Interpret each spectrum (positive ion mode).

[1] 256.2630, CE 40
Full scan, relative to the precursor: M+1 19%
57.0704|7.8 [C4H9+]; 69.0704|1.8 [C5H9+]; 71.0861|2.7 [C5H11+]; 74.0605|3.1 [C3H8NO+]; 80.9479|1.2; 83.0854|1.2 [C6H11+]; 88.0760|10.9 [C4H10NO+]; 102.0915|6.6 [C5H12NO+]; 116.1072|1.8 [C6H14NO+]; 256.2627|100.0 [precursor]
Assignment: Likely Palmitamide, CCCCCCCCCCCCCCCC(N)=O or a close isomer (C16H33NO, [M+H]+). Likely class: Fatty Acyls. (p = 0.87). Retention 7.3 min.
Ranked candidates for C16H33NO [M+H]+: Palmitamide, CCCCCCCCCCCCCCCC(N)=O, p=0.87 | none of these, p=0.13

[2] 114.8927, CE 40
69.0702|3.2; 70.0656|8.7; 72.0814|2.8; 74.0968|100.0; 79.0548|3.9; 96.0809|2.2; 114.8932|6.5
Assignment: No confident match or formula. Retention 7.2 min.

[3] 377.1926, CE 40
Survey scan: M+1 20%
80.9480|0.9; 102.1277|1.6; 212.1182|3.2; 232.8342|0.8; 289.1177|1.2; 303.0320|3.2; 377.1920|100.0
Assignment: Composition C16H34KO7+; not identified further. This ion alone may not settle the call. Retention 7.2 min.

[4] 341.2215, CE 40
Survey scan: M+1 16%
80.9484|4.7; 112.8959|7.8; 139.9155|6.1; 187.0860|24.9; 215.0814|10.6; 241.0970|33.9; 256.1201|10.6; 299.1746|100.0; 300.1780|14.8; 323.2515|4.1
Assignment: Neutral losses: C3H6 to 299.1746. Ranked ion formulas (unconfirmed): C21H29N2O2+ (47% of fragment height). Retention 7.3 min.

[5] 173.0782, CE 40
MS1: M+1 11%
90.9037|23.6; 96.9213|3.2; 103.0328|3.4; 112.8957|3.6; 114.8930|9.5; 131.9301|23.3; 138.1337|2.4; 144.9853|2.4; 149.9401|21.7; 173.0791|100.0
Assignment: Likely inorganic or metal-containing ion. (p = 0.80). Retention 7.2 min.

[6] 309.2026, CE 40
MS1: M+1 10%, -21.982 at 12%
55.0547|18.2 [C4H7+]; 57.0704|17.5 [C4H9+]; 69.0704|25.2 [C5H9+]; 83.0861|19.7 [C6H11+]; 96.0557|18.1; 177.0881|44.4 [C9H14NaO2+]; 179.1036|100.0 [C9H16NaO2+]; 193.1193|70.3 [C10H18NaO2+]; 293.2826|17.4; 309.2025|54.3 [precursor]
Assignment: Ion formula probably C16H30NaO4+. This spectrum alone may not be enough to confirm it. (p = 0.71). Retention 7.3 min.

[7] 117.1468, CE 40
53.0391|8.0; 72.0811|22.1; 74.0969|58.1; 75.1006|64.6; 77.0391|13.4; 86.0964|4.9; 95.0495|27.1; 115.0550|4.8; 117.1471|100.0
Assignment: Composition C7H18N+; not identified further. What was isolated is the M+1 isotope of that ion. Retention 7.2 min.

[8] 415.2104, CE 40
59.0497|18.3 [C3H7O+]; 87.0445|4.9 [C4H7O2+]; 89.0600|61.0; 91.0548|5.6 [C7H7+]; 119.0855|100.0 [C9H11+]; 120.0887|6.8; 147.1013|32.9 [C7H15O3+]; 148.1048|4.4; 205.1430|15.0 [C10H21O4+]; 397.2787|6.7
Assignment: Ion formula probably C24H31O6+. (p = 0.84) The spectrum may be mixed. Retention 7.2 min.

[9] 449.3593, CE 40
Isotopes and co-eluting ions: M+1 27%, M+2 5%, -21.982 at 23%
50.0370|0.6; 337.2354|1.2 [C18H34NaO4+]; 449.3589|100.0 [precursor]
Assignment: Ion C26H50NaO4+, likely [M+Na]+ of C26H50O4; structure open. Likely class: Fatty Acyls. (p = 0.78). Retention 7.3 min.
Ranked candidates for C26H50O4 [M+Na]+: bis (2ethylhexyl) sebacate, CCCCC(CC)COC(=O)CCCCCCCCC(=O)OCC(CC)CCCC, p=0.16 | Dioctyl sebacate, CCCCCCCCOC(=O)CCCCCCCCC(=O)OCCCCCCCC, p=0.12 | bis(6-methylheptyl) decanedioate, CC(C)CCCCCOC(=O)CCCCCCCCC(=O)OCCCCCC(C)C, p=0.07 | none of these, p=0.65

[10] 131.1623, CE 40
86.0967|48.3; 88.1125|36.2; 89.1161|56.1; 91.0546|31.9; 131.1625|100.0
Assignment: Composition C8H20N+; not identified further. What was isolated is the M+1 isotope of that ion. Retention 7.2 min.

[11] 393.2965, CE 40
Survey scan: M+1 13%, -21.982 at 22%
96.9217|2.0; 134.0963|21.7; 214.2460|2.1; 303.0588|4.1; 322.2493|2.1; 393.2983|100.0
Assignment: Small ions: 134.0963 C9H12N+. Retention 7.2 min.

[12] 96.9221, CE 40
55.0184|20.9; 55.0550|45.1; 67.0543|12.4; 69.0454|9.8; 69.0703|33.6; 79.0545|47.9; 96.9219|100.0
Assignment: No confident match or formula. Retention 7.2 min.

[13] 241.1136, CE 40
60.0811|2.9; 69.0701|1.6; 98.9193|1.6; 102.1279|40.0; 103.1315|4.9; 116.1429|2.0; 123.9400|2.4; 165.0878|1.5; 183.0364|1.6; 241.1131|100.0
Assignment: Small ions: 116.1429 C7H18N+, 60.0811 C3H10N+. The spectrum may be mixed. Retention 7.2 min.

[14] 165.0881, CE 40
68.0248|9.4; 69.0451|15.0 [C3H5N2+ (loss of C3H4N4)]; 80.9482|26.8; 82.0405|7.8 [C3H4N3+ (loss of C3H5N3)]; 98.0715|12.2 [C4H8N3+ (loss of C2HN3)]; 111.0672|6.8 [C4H7N4+ (loss of C2H2N2)]; 120.0809|17.2; 136.0622|9.5 [C5H6N5+ (loss of CH3N)]; 138.0777|9.7 [C5H8N5+ (loss of HCN)]; 165.0883|100.0 [precursor]
Assignment: Ion formula probably C6H9N6+. This spectrum alone may not be enough to confirm it. (p = 0.83). Retention 7.2 min.

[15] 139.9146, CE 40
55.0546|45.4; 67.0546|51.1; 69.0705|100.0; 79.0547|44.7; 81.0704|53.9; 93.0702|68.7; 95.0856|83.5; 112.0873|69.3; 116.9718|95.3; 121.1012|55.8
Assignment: Unknown. Retention 7.3 min.

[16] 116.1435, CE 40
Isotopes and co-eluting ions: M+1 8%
70.0656|5.5; 72.0812|2.4; 74.0968|100.0 [C4H12N+ (loss of C3H6)]; 75.1003|4.3; 116.1434|80.0 [precursor]
Assignment: Ion C7H18N+, likely [M+H]+ of C7H17N; structure open. Likely class: Organonitrogen compounds. (p = 0.89). Retention 7.2 min.
Ranked candidates for C7H17N [M+H]+: Butylisopropylamine, CCCCNC(C)C, p=0.17 | methanidyl(dipropyl)azanium, [CH2-][NH+](CCC)CCC, p=0.03 | none of these, p=0.80

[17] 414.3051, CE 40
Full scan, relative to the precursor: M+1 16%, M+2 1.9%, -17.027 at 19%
59.0497|32.4 [C3H7O+]; 87.0445|7.7 [C4H7O2+]; 89.0600|100.0 [C4H9O2+]; 91.0547|4.5 [C7H7+]; 112.8959|4.3; 119.0856|85.6 [C9H11+]; 147.1013|58.6 [C7H15O3+]; 205.1429|29.1 [C10H21O4+]; 263.1852|8.2; 397.2777|17.7
Assignment: Ion C19H44NO8+, likely [M+NH4]+ of C19H40O8; structure open. (p = 0.77). Retention 7.2 min.

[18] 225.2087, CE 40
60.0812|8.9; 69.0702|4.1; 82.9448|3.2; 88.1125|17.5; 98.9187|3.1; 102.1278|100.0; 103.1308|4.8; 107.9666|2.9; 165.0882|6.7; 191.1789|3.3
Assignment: Small ions: 102.1278 C6H16N+, 88.1125 C5H14N+, 60.0812 C3H10N+. Retention 7.2 min.

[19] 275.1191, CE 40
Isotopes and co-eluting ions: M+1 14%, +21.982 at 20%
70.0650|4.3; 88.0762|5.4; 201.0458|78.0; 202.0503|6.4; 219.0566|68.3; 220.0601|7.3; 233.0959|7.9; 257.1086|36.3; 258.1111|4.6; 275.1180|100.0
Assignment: Neutral losses: H2O to 257.1086, C4H8 to 219.0566. Ranked ion formulas (unconfirmed): C16H20O2P+ (52% of fragment height). Retention 7.3 min.

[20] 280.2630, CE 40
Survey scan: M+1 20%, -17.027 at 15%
55.0548|33.1 [C4H7+]; 67.0547|29.0 [C5H7+]; 69.0703|42.7 [C5H9+]; 81.0702|41.7 [C6H9+]; 83.0859|29.5 [C6H11+]; 95.0857|43.5 [C7H11+]; 109.1013|27.7 [C8H13+]; 245.2258|39.5 [C18H29+ (loss of H2O + NH3)]; 263.2360|60.4; 280.2626|100.0 [precursor]
Assignment: Composition C18H34NO+; not identified further. Likely class: Fatty Acyls. (p = 1.00). Retention 7.2 min.

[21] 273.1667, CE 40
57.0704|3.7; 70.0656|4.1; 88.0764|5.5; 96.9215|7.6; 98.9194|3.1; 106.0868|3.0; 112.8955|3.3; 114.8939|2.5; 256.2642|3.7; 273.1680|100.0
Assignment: Small ions: 106.0868 C4H12NO2+, 70.0656 C4H8N+, 57.0704 C4H9+. Retention 7.2 min.

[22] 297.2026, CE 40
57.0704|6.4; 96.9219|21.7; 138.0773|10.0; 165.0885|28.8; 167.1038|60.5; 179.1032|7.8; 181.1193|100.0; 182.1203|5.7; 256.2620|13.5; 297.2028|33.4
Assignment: Small ions: 138.0773 C5H8N5+, 57.0704 C4H9+. Ranked ion formulas (unconfirmed): C13H25N6O2+ (64% of fragment height). Retention 7.2 min.

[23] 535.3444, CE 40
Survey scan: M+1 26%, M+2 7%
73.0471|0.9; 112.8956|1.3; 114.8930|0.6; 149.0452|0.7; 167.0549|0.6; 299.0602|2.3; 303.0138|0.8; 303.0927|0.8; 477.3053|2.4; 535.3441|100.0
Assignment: Likely siloxane background ion. (p = 0.95). Retention 7.3 min.

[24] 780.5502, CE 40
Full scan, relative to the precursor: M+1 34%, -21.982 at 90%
67.0547|20.6 [C5H7+]; 69.0702|14.3 [C5H9+]; 71.0735|14.9; 81.0702|21.8 [C6H9+]; 86.0968|66.9 [C5H12N+]; 95.0859|20.4 [C7H11+]; 146.9815|100.0 [C2H5NaO4P+]; 597.4847|18.2; 721.4774|14.0 [C39H71NaO8P+ (loss of C3H9N)]; 780.5476|14.2 [precursor]
Assignment: Ion C42H80NNaO8P+, likely [M+Na]+ of C42H80NO8P; structure open. Likely class: Glycerophospholipids. (p = 0.90). Retention 7.2 min.

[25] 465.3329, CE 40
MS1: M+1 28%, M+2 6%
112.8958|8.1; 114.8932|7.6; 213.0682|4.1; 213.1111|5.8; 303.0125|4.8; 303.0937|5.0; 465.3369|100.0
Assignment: Composition C26H50KO4+; not identified further. This ion alone may not settle the call. Retention 7.2 min.

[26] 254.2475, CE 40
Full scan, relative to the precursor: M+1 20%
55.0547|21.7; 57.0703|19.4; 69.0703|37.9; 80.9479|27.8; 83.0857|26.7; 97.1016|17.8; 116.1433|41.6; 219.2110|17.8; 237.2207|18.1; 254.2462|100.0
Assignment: Neutral losses: NH3 to 237.2207, H2O + NH3 to 219.2110. Small ions: 116.1433 C7H18N+, 97.1016 C7H13+, 83.0857 C6H11+, 69.0703 C5H9+, 57.0703 C4H9+, 55.0547 C4H7+. Retention 7.2 min.

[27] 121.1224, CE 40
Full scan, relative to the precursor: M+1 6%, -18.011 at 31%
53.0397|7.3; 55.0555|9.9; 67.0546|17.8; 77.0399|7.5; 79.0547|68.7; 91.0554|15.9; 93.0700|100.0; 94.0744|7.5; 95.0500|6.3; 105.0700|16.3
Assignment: No annotation. Retention 7.2 min.

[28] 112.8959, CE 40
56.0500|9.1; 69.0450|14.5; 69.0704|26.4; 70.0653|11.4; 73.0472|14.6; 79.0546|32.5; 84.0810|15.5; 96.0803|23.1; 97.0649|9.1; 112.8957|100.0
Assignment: No confident match or formula. Retention 7.2 min.

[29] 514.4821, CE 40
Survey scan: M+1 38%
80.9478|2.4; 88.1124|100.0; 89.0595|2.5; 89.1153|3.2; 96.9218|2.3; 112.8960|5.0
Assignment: Ion formula probably C31H64NO4+. This scan alone may not settle the call. (p = 0.80). Retention 7.2 min.

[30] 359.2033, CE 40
112.8957|4.2; 114.8922|2.8; 139.9143|3.6; 165.0885|2.4 [C6H9N6+]; 177.0878|30.3; 178.0903|2.7; 207.0990|17.2; 228.0908|2.4; 283.1483|3.6; 359.2038|100.0 [precursor]
Assignment: Ion formula probably C14H27N6O5+. (p = 0.86). Retention 7.3 min.
Ranked candidates: COCN(CO)c1nc(N(COC)COC)nc(N(COC)COC)n1 as [M+H-H2O]+, p=0.30 | C=CN(COC)c1nc(N(CO)CCO)nc(N(COC)COC)n1 as [M+H]+, p=0.04 | none of these, p=0.66

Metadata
Sample origin: Homo sapiens
Acquired on: Thermo Q Exactive HF-X Orbitrap
Material: gastric cancer cells
Genotype: non-targeting control shRNA
Method: positive ion mode
Strain: SNU-668 Erastin-resistant
This injection: chromatography: Reversed phase; ACQUITY UPLC HSS T3 (100 x 2.1 mm, 1.8 µm); sample source: NC6
Dataset: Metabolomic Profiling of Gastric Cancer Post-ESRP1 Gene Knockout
